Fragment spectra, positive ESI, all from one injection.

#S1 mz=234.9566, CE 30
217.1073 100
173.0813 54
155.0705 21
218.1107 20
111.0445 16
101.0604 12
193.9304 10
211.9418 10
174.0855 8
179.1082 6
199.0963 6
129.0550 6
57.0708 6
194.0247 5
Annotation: Not annotated. The spectrum may be mixed. Retention 18.3 min.

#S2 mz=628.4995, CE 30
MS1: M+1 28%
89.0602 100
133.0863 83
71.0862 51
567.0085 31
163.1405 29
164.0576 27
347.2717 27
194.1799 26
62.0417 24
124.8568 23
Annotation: C32H70NO10+; most likely C32H66O10 as [M+NH4]+. No structure assigned. Likely class: Organooxygen compounds. Retention 17.1 min.
Peak formulas, by exact mass: 71.0862 = C5H11+; 89.0602 = C4H9O2+; 133.0863 = C6H13O3+
Chance of each structure for C32H66O10 [M+NH4]+: CCCCCCCCCCCCCCOCCOCCOCCOCCOCCOCCOCCOCCOCCO: 0.43; CCCCCCCOCCOCCOCCOCCOCCOCCOCCOCCOCCOCCCCCCC: 0.10; CCCCCCCCCCCCOCCCCOCCOCCOCCOCCOCCOCCOCCOCCO: 0.06; CCCCCCCCOCCOCCOCCOCCOCCOCCOCCOCCOCCOCCCCCC: 0.04; CCCCCCCCCCOCCOCCOCCOCCOCCOCCOCCOCCOCCOCCCC: 0.04; other: 0.33

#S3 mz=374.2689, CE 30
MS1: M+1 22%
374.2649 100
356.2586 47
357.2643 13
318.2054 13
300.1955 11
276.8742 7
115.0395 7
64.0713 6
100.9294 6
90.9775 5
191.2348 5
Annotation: Candidate ion formulas, none certain: C23H36NO3+ (30% of fragment height). The first would be C23H35NO3 as [M+H]+. Assuming C23H36NO3+: peaks explained: 356.2586 C23H34NO2+, 115.0395 C5H7O3+. Neutral losses: H2O to 356.2586. Retention 14.3 min.

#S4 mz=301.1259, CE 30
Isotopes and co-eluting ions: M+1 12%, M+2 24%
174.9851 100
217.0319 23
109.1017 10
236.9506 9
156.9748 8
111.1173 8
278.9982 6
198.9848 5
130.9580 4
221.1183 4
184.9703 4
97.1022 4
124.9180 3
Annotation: Candidate ion formulas, none certain: C12H22NaO7+ (57% of fragment height); C18H21O2S+ (50% of fragment height). The first would be C12H22O7 as [M+Na]+. Assuming C12H22NaO7+: main product ions: 217.0319 C6H10NaO7+, 174.9851 C3H4NaO7+, 156.9748 C3H2NaO6+, 111.1173 C8H15+, 109.1017 C8H13+. Retention 17.9 min.

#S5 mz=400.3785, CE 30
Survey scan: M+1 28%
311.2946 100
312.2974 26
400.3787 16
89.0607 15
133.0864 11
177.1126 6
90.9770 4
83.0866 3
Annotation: Tentatively 2-hydroxyethyl-dimethyl-(2-octadecanoyloxyethyl)azanium, CCCCCCCCCCCCCCCCCC(=O)OCC[N+](C)(C)CCO or a related isomer (C24H50NO3, [M]+). Retention 16.3 min.
Peak formulas, by exact mass: 311.2946 = C20H39O2+ (loss of C4H11NO); 400.3787 = C24H50NO3+ (precursor)
Chance of each structure for C24H50NO3 [M]+: 2-hydroxyethyl-dimethyl-(2-octadecanoyloxyethyl)azanium, CCCCCCCCCCCCCCCCCC(=O)OCC[N+](C)(C)CCO: 0.42; other: 0.58

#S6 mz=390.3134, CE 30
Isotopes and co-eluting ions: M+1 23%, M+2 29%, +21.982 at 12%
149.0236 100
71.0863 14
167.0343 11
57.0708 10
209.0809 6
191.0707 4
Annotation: Candidate ion formulas, none certain: C21H45NO3P+ (54% of fragment height). Retention 16.5 min.

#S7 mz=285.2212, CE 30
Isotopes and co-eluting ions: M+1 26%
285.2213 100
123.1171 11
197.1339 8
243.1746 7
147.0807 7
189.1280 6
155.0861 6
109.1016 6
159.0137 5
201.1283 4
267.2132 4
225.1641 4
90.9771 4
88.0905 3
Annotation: [M+H]+ of C20H28O; best candidate, uncertain: 7-Dehydroabietanone, CC(C)c1ccc2c(c1)C(=O)CC1C(C)(C)CCCC21C. Likely class: Prenol lipids. Retention 15.9 min.
Peak formulas, by exact mass: 109.1016 = C8H13+; 123.1171 = C9H15+; 147.0807 = C10H11O+; 155.0861 = C12H11+; 189.1280 = C13H17O+ (loss of C7H12); 197.1339 = C15H17+ (loss of C5H12O); 201.1283 = C14H17O+ (loss of C6H12); 225.1641 = C17H21+ (loss of C3H8O); 243.1746 = C17H23O+ (loss of C3H6); 285.2213 = C20H29O+ (precursor)
Chance of each structure for C20H28O [M+H]+: 7-Dehydroabietanone, CC(C)c1ccc2c(c1)C(=O)CC1C(C)(C)CCCC21C: 0.58; other: 0.42

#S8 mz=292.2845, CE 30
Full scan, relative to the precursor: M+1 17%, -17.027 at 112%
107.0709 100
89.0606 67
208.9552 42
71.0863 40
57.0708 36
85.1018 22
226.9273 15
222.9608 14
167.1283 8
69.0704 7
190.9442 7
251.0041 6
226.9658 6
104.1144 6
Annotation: [M+NH4]+ of C16H34O3; probably 2-(2-dodecoxyethoxy)ethanol, CCCCCCCCCCCCOCCOCCO or a near isomer. Likely class: Organooxygen compounds. Retention 13.8 min.
Peak formulas, by exact mass: 57.0708 = C4H9+; 69.0704 = C5H9+; 71.0863 = C5H11+; 85.1018 = C6H13+; 107.0709 = C4H11O3+
Chance of each structure for C16H34O3 [M+NH4]+: 2-(2-dodecoxyethoxy)ethanol, CCCCCCCCCCCCOCCOCCO: 0.72; 2-[2-(10-methylundecoxy)ethoxy]ethanol, CC(C)CCCCCCCCCOCCOCCO: 0.03; other: 0.25

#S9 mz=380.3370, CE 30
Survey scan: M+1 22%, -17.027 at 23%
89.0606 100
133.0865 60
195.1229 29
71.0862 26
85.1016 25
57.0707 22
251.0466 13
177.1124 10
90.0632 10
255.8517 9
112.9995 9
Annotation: [M+NH4]+ of C20H42O5; probably 3,6,9,12-Tetraoxatetracosan-1-ol, CCCCCCCCCCCCOCCOCCOCCOCCO or a near isomer. Likely class: Organooxygen compounds. Retention 13.5 min.
Peak formulas, by exact mass: 57.0707 = C4H9+; 71.0862 = C5H11+; 85.1016 = C6H13+; 195.1229 = C8H19O5+
Chance of each structure for C20H42O5 [M+NH4]+: 3,6,9,12-Tetraoxatetracosan-1-ol, CCCCCCCCCCCCOCCOCCOCCOCCO: 0.79; 2-[2-[2-[2-(5-methylundecoxy)ethoxy]ethoxy]ethoxy]ethanol, CCCCCCC(C)CCCCOCCOCCOCCOCCO: 0.05; other: 0.16

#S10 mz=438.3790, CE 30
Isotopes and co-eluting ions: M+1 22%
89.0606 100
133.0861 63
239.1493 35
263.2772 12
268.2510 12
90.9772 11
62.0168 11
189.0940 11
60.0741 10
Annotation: C23H52NO6+; most likely C23H48O6 as [M+NH4]+. No structure assigned. Likely class: Organooxygen compounds. Retention 15.0 min.
Peak formulas, by exact mass: 239.1493 = C10H23O6+
Chance of each structure for C23H48O6 [M+NH4]+: 2-[2-[2-[2-(2-tridecoxyethoxy)ethoxy]ethoxy]ethoxy]ethanol, CCCCCCCCCCCCCOCCOCCOCCOCCOCCO: 0.13; CCCCCCCCCCCC(C)OCCOCCOCCOCCOCCO (in silico): 0.08; CCCCCCCC(CCCCC)OCCOCCOCCOCCOCCO: 0.03; other: 0.76

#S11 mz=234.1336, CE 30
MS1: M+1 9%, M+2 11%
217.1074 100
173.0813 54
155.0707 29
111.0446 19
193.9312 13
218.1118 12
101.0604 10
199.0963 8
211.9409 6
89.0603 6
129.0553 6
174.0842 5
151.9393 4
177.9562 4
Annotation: [M+NH4]+ of C10H16O5; probably Lactone G (AA-DEG), O=C1CCCCC(=O)OCCOCCO1 or a near isomer. Retention 13.4 min.
Peak formulas, by exact mass: 89.0603 = C4H9O2+; 101.0604 = C5H9O2+; 111.0446 = C6H7O2+; 129.0553 = C6H9O3+; 155.0707 = C8H11O3+ (loss of C2H9NO2); 173.0813 = C8H13O4+ (loss of C2H7NO); 199.0963 = C10H15O4+ (loss of H2O + NH3); 217.1074 = C10H17O5+ (loss of NH3)
Chance of each structure for C10H16O5 [M+NH4]+: Lactone G (AA-DEG), O=C1CCCCC(=O)OCCOCCO1: 0.42; other: 0.58

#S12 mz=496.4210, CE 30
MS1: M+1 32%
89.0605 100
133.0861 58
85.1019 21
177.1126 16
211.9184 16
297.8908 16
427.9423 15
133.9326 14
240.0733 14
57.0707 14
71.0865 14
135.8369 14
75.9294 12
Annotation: Best ion formula, uncertain: C26H58NO7+. The call may need more than this one scan. Retention 17.7 min.
Peak formulas, by exact mass: 57.0707 = C4H9+; 71.0865 = C5H11+; 85.1019 = C6H13+
Chance of each structure for C26H54O7 [M+NH4]+: 3,6,9,12,15,18-Hexaoxadotriacontan-1-ol, CCCCCCCCCCCCCCOCCOCCOCCOCCOCCOCCO: 0.28; CCCCCCCCCCCCC(C)OCCOCCOCCOCCOCCOCCO (in silico): 0.05; other: 0.67

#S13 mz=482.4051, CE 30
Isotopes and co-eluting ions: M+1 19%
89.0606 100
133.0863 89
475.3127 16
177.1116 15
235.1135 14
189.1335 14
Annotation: C25H56NO7+; most likely C25H52O7 as [M+NH4]+. No structure assigned. Likely class: Organooxygen compounds. Retention 14.8 min.
Chance of each structure for C25H52O7 [M+NH4]+: CCCCCCCCCCCCCOCCOCCOCCOCCOCCOCCO: 0.27; CCCCCCCCCCCC(C)OCCOCCOCCOCCOCCOCCO (in silico): 0.08; other: 0.65

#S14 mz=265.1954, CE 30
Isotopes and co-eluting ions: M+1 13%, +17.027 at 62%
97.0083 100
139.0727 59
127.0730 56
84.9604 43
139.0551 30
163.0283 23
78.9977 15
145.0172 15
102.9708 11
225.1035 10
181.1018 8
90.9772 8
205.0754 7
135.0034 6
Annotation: Unassigned. Retention 17.8 min.

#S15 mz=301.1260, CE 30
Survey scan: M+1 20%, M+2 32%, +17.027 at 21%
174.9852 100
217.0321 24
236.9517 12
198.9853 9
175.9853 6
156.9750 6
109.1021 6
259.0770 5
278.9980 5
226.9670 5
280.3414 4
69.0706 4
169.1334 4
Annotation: Candidate ion formulas, none certain: C12H22NaO7+ (42% of fragment height); C18H21O2S+ (36% of fragment height). Retention 14.8 min.

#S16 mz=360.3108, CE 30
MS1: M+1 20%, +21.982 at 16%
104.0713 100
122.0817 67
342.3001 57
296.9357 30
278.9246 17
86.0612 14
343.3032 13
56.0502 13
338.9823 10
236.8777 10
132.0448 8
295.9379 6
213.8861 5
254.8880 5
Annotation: Best ion formula, uncertain: C20H42NO4+. The call may need more than this one scan. Retention 15.6 min.
Peak formulas, by exact mass: 56.0502 = C3H6N+; 86.0612 = C4H8NO+; 104.0713 = C4H10NO2+; 122.0817 = C4H12NO3+
Chance of each structure for C20H41NO4 [M+H]+: [2-amino-3-hydroxy-2-(hydroxymethyl)propyl] hexadecanoate, CCCCCCCCCCCCCCCC(=O)OCC(N)(CO)CO: 0.23; [bis(2-hydroxyethyl)amino] hexadecanoate, CCCCCCCCCCCCCCCC(=O)ON(CCO)CCO: 0.11; other: 0.66

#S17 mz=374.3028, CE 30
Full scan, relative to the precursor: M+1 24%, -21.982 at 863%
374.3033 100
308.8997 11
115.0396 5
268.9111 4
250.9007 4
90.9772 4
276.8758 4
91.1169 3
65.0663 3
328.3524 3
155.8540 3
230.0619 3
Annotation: Composition C22H41NNaO2+; not identified further. This ion alone may not settle the call. Retention 14.5 min.

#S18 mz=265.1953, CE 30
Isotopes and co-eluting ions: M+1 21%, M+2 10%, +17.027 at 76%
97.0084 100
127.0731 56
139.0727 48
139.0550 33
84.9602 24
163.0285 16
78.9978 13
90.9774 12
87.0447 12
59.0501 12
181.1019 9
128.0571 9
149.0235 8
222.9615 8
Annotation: No confident match or formula. Retention 13.7 min.

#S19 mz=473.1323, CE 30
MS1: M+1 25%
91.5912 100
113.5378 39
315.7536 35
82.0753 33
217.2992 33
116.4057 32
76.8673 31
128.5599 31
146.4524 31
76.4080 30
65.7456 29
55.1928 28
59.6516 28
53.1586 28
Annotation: Best ion formula, uncertain: C21H26KN2O8+. This ion alone may not settle the call. Some main peaks are unassigned, so the spectrum may be mixed. Retention 13.8 min.

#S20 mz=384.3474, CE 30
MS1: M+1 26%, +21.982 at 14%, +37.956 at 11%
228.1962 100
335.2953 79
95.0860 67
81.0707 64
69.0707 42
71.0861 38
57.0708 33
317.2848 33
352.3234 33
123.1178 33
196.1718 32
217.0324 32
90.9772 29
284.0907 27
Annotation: Best ion formula, uncertain: C23H46NO3+. Retention 13.4 min.
Peak formulas, by exact mass: 57.0708 = C4H9+; 69.0707 = C5H9+; 71.0861 = C5H11+; 81.0707 = C6H9+; 95.0860 = C7H11+; 123.1178 = C9H15+; 228.1962 = C13H26NO2+; 317.2848 = C22H37O+ (loss of CH9NO2); 335.2953 = C22H39O2+ (loss of CH7NO)

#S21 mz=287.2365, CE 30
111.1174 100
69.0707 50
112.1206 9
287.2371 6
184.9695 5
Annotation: Best ion formula, uncertain: C20H31O+. The spectrum may be mixed. Retention 18.7 min.
Peak formulas, by exact mass: 69.0707 = C5H9+; 111.1174 = C8H15+; 287.2371 = C20H31O+ (precursor)

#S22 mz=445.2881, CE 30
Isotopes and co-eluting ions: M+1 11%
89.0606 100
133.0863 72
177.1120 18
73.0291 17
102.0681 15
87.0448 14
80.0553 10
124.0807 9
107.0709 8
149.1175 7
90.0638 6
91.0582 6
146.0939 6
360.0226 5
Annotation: No confident match or formula. Retention 15.5 min.

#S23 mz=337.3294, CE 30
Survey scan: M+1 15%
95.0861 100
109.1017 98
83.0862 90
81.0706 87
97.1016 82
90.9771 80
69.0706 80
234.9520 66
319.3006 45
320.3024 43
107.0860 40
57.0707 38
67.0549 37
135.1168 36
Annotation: Composition C22H42NO+; not identified further. The selected precursor is its M+1 isotope peak. Retention 14.1 min.

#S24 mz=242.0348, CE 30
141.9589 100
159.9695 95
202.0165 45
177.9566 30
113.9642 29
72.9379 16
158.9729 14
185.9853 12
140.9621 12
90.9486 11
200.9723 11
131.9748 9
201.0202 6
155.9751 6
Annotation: Likely inorganic or metal-containing ion. Retention 14.6 min.

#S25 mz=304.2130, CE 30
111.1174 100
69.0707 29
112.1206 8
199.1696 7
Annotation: Not annotated. The spectrum may be mixed. Retention 17.3 min.

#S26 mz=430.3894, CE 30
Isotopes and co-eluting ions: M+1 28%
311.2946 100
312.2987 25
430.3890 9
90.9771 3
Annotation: Tentatively bis(2-hydroxyethyl)-methyl-(2-octadecanoyloxyethyl)azanium, CCCCCCCCCCCCCCCCCC(=O)OCC[N+](C)(CCO)CCO or a related isomer (C25H52NO4, [M]+). Retention 16.1 min.
Peak formulas, by exact mass: 311.2946 = C20H39O2+; 430.3890 = C25H52NO4+ (precursor)
Chance of each structure: bis(2-hydroxyethyl)-methyl-(2-octadecanoyloxyethyl)azanium, CCCCCCCCCCCCCCCCCC(=O)OCC[N+](C)(CCO)CCO as [M]+: 0.62; 2-(2-prop-2-enoxyethoxy)ethyl octadecanoate, C=CCOCCOCCOC(=O)CCCCCCCCCCCCCCCCC as [M+NH4]+: 0.04; 2-[2-[2-(methylamino)ethoxy]ethoxy]ethyl octadecanoate, CCCCCCCCCCCCCCCCCC(=O)OCCOCCOCCNC as [M+H]+: 0.03; other: 0.31

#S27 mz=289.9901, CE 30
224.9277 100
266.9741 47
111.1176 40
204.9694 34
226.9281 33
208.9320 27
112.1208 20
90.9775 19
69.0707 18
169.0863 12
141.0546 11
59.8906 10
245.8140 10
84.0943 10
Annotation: Likely inorganic or metal-containing ion. Retention 18.2 min.

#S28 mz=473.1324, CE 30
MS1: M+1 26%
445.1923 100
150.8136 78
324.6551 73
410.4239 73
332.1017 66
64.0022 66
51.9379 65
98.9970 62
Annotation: Composition C21H26KN2O8+; not identified further. This ion alone may not settle the call. Some main peaks are unassigned, so the spectrum may be mixed. Retention 16.8 min.

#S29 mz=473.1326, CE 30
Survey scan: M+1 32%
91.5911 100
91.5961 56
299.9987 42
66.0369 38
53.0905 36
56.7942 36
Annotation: Best ion formula, uncertain: C21H26KN2O8+. This ion alone may not settle the call. Some main peaks are unassigned, so the spectrum may be mixed. Retention 16.2 min.

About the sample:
Study organism: Reticulitermes speratus
Acquired on: Q Exactive
This injection: sex: male; tissue: Primary king midgut content; isolate: PKMC_MT548
Repository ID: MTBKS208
